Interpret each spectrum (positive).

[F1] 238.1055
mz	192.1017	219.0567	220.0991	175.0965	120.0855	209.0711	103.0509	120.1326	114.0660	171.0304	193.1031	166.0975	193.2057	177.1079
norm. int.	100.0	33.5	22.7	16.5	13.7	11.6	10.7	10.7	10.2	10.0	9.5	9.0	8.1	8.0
label	C11H14NO2+	-	C12H14NO3+	-	-	-	-	-	-	-	-	-	-	-
-> [M+H]+ of C12H15NO4; a weak lead is N-lactoyl-phenylalanine, CC(O)C(=O)NC(Cc1ccccc1)C(=O)O or something close to it. This scan alone may not settle the call. Retention 168 s.
Ranked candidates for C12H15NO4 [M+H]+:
- N-lactoyl-phenylalanine, CC(O)C(=O)NC(Cc1ccccc1)C(=O)O 0.29
- 3-hydroxypropionyl phenylalanine, O=C(CCO)NC(Cc1ccccc1)C(=O)O 0.09
- 2-[(2-methoxyacetyl)amino]-3-phenylpropanoic acid, COCC(=O)NC(Cc1ccccc1)C(=O)O 0.03
- something else 0.59

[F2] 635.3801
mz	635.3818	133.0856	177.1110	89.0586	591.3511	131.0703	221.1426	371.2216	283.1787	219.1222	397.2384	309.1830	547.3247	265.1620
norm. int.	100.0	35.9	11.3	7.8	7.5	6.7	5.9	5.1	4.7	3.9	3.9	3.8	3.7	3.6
label	precursor	C6H13O3+	C8H17O4+	C4H9O2+	-	C6H11O3+	-	-	C12H27O7+	C10H19O5+	-	C21H25O2+	-	-
-> [M+H]+ of C28H58O15, probably HO-PEG14-OH, OCCOCCOCCOCCOCCOCCOCCOCCOCCOCCOCCOCCOCCOCCO. Retention 181 s.
Ranked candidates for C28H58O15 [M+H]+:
- HO-PEG14-OH, OCCOCCOCCOCCOCCOCCOCCOCCOCCOCCOCCOCCOCCOCCO 0.79
- something else 0.21

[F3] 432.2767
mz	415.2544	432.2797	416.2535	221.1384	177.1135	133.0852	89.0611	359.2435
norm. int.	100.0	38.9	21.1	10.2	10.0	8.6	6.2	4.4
label	C18H39O10+	precursor	C17H38NO10+	C10H21O5+	C8H17O4+	C6H13O3+	C4H9O2+	-
-> Best ion formula, uncertain: C18H42NO10+. Retention 156 s.

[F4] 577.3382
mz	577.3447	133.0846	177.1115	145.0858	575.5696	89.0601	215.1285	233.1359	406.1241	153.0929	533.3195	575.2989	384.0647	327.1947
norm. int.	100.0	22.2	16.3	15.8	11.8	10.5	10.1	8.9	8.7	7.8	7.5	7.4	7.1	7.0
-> Best ion formula, uncertain: C25H53O14+. This scan alone may not settle the call. Retention 165 s.

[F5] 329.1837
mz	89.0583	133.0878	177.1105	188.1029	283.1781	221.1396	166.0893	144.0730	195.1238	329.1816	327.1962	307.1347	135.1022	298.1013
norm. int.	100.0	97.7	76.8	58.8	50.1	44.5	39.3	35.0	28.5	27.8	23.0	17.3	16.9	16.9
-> Best ion formula, uncertain: C19H25N2O3+. This scan alone may not settle the call. Retention 180 s.

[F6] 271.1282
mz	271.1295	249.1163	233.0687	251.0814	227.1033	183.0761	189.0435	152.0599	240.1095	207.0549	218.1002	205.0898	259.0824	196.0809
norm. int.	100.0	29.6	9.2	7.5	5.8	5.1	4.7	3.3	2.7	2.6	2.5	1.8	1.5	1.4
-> Likely calcium adduct ion: CaC9H24N2O3Na+. Retention 166 s.

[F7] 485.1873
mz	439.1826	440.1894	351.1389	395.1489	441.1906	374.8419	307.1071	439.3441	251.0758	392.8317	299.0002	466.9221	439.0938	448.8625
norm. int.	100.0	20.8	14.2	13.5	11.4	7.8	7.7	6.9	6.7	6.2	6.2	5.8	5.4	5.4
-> Precursor loses CH2O2 to 439.1826. Ranked ion formulas (unconfirmed): C32H25N2O3+ 0.43; C29H29N2O3S+ 0.09. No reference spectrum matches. Retention 141 s.

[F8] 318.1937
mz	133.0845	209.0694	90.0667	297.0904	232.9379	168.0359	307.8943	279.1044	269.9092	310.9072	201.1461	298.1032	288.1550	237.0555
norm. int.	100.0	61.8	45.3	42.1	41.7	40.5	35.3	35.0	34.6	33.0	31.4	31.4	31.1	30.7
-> No confident formula. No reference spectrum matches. Retention 182 s.

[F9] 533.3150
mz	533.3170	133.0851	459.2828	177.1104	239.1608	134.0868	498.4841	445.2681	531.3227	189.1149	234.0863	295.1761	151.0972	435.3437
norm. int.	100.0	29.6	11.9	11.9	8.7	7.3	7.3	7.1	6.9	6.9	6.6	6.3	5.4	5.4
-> Best ion formula, uncertain: C23H49O13+. This scan alone may not settle the call. Retention 160 s.

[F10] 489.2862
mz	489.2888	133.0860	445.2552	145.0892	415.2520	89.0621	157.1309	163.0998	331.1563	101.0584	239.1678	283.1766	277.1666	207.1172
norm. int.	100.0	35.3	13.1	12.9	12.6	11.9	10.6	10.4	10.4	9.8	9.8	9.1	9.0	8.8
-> Best ion formula, uncertain: C21H45O12+. This scan alone may not settle the call. Retention 155 s.

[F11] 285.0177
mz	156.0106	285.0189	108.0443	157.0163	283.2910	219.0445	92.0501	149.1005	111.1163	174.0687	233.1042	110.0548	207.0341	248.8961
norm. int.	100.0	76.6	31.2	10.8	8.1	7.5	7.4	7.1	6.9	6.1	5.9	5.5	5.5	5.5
label	C6H6NO2S+	precursor	C6H6NO+	-	-	C10H8ClN4+	C6H6N+	-	-	-	-	-	-	-
-> Tentatively Sulfachloropyridazine, Nc1ccc(S(=O)(=O)Nc2ccc(Cl)nn2)cc1 (C10H9ClN4O2S, [M+H]+). This scan alone may not settle the call. Retention 162 s.
Ranked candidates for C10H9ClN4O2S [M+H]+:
- Sulfachloropyridazine, Nc1ccc(S(=O)(=O)Nc2ccc(Cl)nn2)cc1 0.55
- Sulfaclozine, Nc1ccc(S(=O)(=O)Nc2cncc(Cl)n2)cc1 0.07
- something else 0.38

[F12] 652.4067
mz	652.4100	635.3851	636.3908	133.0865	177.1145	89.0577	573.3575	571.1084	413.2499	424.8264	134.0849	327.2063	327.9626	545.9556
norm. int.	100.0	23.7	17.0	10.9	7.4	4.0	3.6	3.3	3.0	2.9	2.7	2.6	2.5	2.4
label	precursor	C28H59O15+	-	C6H13O3+	-	-	-	-	-	-	-	-	-	-
-> Best ion formula, uncertain: C28H62NO15+. Retention 182 s.

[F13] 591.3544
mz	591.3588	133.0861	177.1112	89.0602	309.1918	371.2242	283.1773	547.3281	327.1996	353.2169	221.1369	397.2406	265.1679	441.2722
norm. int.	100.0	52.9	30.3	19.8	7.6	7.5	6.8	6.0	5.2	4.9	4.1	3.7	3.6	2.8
label	precursor	C6H13O3+	C8H17O4+	C4H9O2+	C14H29O7+	C16H35O9+	C12H27O7+	C24H51O13+	C14H31O8+	C16H33O8+	C10H21O5+	C18H37O9+	C12H25O6+	C20H41O10+
-> [M+H]+ of C26H54O14, probably HO-PEG13-OH, OCCOCCOCCOCCOCCOCCOCCOCCOCCOCCOCCOCCOCCO. Likely class: Organooxygen compounds. Retention 176 s.
Ranked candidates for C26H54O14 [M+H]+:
- HO-PEG13-OH, OCCOCCOCCOCCOCCOCCOCCOCCOCCOCCOCCOCCOCCO 0.89
- something else 0.11

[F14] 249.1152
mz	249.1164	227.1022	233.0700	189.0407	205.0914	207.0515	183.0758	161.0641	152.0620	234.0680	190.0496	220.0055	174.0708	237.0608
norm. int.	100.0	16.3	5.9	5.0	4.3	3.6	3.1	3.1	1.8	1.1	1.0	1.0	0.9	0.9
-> Likely calcium adduct ion: CaC9H20N3ONa+. Retention 160 s.

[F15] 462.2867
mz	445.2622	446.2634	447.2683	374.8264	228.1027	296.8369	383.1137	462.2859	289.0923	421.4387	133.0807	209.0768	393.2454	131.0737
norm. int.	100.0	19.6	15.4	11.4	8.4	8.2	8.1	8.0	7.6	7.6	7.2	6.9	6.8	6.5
label	C19H41O11+	-	-	-	C14H14NO2+	-	-	precursor	-	-	-	-	-	-
-> C19H44NO11+; most likely C19H40O11 as [M+NH4]+. No structure assigned. This scan alone may not settle the call. Retention 151 s.

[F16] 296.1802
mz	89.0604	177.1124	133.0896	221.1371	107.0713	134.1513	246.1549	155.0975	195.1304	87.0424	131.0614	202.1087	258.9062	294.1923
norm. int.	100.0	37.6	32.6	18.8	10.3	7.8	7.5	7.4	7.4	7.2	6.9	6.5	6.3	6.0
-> Fragments with one fitting formula: 89.0604 C4H9O2+, 87.0424 C4H7O2+. No confident formula. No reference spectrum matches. Retention 177 s.

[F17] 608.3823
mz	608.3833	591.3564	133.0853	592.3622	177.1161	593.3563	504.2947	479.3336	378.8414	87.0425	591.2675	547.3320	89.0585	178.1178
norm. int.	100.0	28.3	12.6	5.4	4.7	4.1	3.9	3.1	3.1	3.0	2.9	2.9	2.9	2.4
label	precursor	C26H55O14+	C6H13O3+	-	-	-	-	-	-	C4H7O2+	-	C24H51O13+	C4H9O2+	-
-> [M+NH4]+ of C26H54O14, probably HO-PEG13-OH, OCCOCCOCCOCCOCCOCCOCCOCCOCCOCCOCCOCCOCCO. Retention 177 s.
Ranked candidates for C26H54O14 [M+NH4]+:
- HO-PEG13-OH, OCCOCCOCCOCCOCCOCCOCCOCCOCCOCCOCCOCCOCCO 0.85
- something else 0.15

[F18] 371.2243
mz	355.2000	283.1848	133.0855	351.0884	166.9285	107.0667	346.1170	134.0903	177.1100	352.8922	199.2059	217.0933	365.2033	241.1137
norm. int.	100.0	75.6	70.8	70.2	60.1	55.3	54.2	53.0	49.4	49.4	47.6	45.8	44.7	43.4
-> Best ion formula, uncertain: C16H35O9+. This scan alone may not settle the call. Much of the strong signal is not assigned to this ion. Retention 150 s.

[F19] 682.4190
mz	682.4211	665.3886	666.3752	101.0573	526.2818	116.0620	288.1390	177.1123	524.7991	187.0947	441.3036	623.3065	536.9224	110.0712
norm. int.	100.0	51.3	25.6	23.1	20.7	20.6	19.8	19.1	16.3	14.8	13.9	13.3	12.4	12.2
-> Best ion formula, uncertain: C29H64NO16+. This scan alone may not settle the call. Retention 175 s.

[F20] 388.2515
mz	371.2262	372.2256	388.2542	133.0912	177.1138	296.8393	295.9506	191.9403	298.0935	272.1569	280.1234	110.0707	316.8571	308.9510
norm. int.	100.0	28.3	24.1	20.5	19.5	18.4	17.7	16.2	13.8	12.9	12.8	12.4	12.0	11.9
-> Best ion formula, uncertain: C16H38NO9+. This scan alone may not settle the call. Retention 149 s.

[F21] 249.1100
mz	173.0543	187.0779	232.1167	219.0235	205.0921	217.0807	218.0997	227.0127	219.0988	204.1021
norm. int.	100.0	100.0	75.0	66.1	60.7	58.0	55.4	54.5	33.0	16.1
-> Best ion formula, uncertain: C14H17O4+. This scan alone may not settle the call. Much of the strong signal is not assigned to this ion. Retention 163 s.

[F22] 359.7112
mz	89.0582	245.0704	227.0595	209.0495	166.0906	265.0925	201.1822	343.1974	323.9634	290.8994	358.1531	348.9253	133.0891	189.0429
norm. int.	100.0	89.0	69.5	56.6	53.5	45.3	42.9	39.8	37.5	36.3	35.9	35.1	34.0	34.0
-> Fragments with one fitting formula: 89.0582 C4H9O2+. No confident formula. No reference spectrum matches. Retention 186 s.

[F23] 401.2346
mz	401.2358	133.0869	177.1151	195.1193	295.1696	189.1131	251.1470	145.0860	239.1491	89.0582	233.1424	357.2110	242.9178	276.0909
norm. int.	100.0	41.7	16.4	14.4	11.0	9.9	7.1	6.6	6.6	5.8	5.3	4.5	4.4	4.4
label	precursor	C6H13O3+	-	C15H15+	-	C9H17O4+	C11H23O6+	C7H13O3+	C10H23O6+	C4H9O2+	-	C15H33O9+	-	-
-> Best ion formula, uncertain: C17H37O10+. Retention 141 s.
Ranked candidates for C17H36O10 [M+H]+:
- OCCOCCOCC(COCCO)(COCCO)COCCOCCO 0.22
- OCCOCCOCCOCC(CO)(COCCO)COCCOCCO 0.12
- something else 0.66

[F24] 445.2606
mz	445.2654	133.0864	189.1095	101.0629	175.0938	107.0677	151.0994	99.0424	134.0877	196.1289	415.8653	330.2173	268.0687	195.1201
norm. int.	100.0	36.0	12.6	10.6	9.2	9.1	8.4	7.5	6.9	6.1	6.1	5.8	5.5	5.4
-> Best ion formula, uncertain: C19H41O11+. This scan alone may not settle the call. Retention 148 s.

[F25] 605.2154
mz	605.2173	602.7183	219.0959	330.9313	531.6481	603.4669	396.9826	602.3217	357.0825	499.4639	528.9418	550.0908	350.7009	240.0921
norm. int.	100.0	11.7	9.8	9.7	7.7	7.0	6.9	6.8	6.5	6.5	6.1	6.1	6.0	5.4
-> Best ion formula, uncertain: C28H38NaO13+. This scan alone may not settle the call. Retention 164 s.

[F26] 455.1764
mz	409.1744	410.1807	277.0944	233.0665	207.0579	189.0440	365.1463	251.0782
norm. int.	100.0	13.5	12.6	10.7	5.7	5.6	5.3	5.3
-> Likely metal adduct ion. Retention 146 s.

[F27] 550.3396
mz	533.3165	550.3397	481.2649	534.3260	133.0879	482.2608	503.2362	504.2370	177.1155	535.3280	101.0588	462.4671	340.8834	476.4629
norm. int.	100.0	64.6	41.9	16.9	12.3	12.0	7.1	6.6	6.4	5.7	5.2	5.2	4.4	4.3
label	C23H49O13+	precursor	-	-	-	-	-	-	-	-	C5H9O2+	-	-	-
-> C23H52NO13+; most likely C23H48O13 as [M+NH4]+. No structure assigned. This scan alone may not settle the call. Retention 159 s.
Ranked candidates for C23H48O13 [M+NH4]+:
- OCCOCCOCCOCCOCCOCC(O)COCCOCCOCCOCCOCCO (in silico) 0.07
- OCCOCCOCCOCCOCCOCCOCC(O)COCCOCCOCCOCCO (in silico) 0.04
- something else 0.89

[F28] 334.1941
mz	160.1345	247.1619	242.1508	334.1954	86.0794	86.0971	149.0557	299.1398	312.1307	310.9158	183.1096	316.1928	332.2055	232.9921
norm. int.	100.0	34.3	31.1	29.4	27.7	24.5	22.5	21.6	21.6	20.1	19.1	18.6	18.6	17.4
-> Best ion formula, uncertain: C14H28N3O6+. This scan alone may not settle the call. Much of the strong signal is not assigned to this ion. Retention 157 s.

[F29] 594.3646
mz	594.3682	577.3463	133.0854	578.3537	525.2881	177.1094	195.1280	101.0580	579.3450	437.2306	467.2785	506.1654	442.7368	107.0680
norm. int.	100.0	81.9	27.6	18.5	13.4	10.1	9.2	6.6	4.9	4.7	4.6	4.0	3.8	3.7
label	precursor	C25H53O14+	C6H13O3+	-	-	-	-	C5H9O2+	-	-	-	-	-	-
-> C25H56NO14+; most likely C25H52O14 as [M+NH4]+. No structure assigned. This scan alone may not settle the call. Retention 165 s.

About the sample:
Organism: Homo sapiens
Mass spectrometer: maXis
Study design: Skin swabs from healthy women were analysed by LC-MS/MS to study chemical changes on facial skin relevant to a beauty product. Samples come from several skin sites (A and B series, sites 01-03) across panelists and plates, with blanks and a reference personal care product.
Method: C18 reverse phase, ESI positive, maXis
Extract: ethanol-water 1:1
Clinical group: healthy
Material: facial skin swab
Dataset: Shiseido skin samples
